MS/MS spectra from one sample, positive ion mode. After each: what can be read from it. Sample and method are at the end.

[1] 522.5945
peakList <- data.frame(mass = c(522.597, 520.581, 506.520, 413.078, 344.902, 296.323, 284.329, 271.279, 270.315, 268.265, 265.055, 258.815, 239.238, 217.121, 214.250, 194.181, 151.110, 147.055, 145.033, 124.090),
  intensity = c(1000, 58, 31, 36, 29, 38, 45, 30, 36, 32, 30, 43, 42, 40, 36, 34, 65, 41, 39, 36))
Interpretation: The ion is C36H76N+. A better scan would help confirm this. RT 485 s.

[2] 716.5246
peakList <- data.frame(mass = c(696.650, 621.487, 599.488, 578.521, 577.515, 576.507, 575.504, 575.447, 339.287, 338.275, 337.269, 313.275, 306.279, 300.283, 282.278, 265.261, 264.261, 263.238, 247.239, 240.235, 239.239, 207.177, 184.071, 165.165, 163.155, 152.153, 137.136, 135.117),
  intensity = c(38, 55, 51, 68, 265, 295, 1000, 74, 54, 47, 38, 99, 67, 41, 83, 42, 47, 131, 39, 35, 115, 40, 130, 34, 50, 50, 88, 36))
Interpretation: The ion is C39H75NO8P+. Likely class: Glycerophospholipids. A better scan would help confirm this. (p = 0.98). RT 486 s.

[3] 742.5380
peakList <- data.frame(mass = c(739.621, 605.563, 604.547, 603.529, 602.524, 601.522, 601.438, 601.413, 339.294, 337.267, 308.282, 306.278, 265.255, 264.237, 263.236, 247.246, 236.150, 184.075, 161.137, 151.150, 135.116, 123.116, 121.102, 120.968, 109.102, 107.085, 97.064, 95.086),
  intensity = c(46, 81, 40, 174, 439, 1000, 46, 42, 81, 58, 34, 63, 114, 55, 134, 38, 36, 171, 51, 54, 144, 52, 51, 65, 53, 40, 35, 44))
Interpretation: Neutral losses: C2H8NO4P to 601.522. The ion is C41H77NO8P+. Likely class: Glycerophospholipids. A better scan would help confirm this. (p = 0.96). RT 496 s.

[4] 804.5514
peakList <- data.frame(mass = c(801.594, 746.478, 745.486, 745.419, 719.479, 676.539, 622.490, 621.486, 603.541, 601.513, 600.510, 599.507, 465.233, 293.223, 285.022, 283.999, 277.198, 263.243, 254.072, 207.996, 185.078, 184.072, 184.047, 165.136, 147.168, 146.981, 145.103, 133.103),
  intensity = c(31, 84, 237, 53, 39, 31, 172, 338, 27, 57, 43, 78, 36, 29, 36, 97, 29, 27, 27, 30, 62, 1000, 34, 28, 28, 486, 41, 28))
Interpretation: Main product ions: 746.478 C40H70NNaO8P+, 146.981 C2H5NaO4P+. The ion is C44H80NNaO8P+. RT 500 s.

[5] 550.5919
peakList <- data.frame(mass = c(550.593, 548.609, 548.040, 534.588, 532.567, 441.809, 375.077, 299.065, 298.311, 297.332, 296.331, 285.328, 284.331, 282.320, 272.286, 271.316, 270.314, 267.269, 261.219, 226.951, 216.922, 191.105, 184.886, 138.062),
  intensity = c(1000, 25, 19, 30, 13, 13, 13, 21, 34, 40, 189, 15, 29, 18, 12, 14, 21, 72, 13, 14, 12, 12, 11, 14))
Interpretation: Best ion formula, uncertain: C37H76NO+. A better scan would help confirm this. (p = 0.80). RT 503 s.

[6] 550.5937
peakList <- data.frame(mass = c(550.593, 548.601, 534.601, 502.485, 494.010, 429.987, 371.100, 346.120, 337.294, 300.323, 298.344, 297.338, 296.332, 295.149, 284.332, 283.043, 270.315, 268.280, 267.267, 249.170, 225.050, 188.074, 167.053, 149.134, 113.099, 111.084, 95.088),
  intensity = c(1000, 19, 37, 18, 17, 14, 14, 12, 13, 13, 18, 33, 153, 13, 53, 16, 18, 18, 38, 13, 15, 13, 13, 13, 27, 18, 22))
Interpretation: Best ion formula, uncertain: C37H76NO+. A better scan would help confirm this. (p = 0.79). RT 508 s.

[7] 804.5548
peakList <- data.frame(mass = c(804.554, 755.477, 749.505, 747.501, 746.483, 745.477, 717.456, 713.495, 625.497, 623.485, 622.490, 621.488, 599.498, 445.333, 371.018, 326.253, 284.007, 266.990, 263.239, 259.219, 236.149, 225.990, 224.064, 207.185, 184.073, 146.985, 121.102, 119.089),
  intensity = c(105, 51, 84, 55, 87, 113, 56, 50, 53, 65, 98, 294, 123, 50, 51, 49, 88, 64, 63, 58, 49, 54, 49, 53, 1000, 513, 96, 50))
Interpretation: Assigned ions: 146.985 C4H4O4P+, 121.102 C9H13+. Best ion formula, uncertain: C46H79NO8P+. Likely class: Glycerophospholipids. (p = 0.89). RT 508 s.

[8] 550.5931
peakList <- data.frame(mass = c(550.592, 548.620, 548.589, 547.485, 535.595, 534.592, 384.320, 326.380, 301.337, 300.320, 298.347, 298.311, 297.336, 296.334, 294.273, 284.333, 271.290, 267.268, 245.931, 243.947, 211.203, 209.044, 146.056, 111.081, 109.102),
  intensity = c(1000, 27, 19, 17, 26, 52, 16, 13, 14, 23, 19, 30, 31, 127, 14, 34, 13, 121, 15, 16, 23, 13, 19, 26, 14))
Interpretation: Best ion formula, uncertain: C37H76NO+. A better scan would help confirm this. RT 509 s.

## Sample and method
Mass spectrometer: maXis
Method: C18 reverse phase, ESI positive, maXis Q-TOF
Run type: blank
Data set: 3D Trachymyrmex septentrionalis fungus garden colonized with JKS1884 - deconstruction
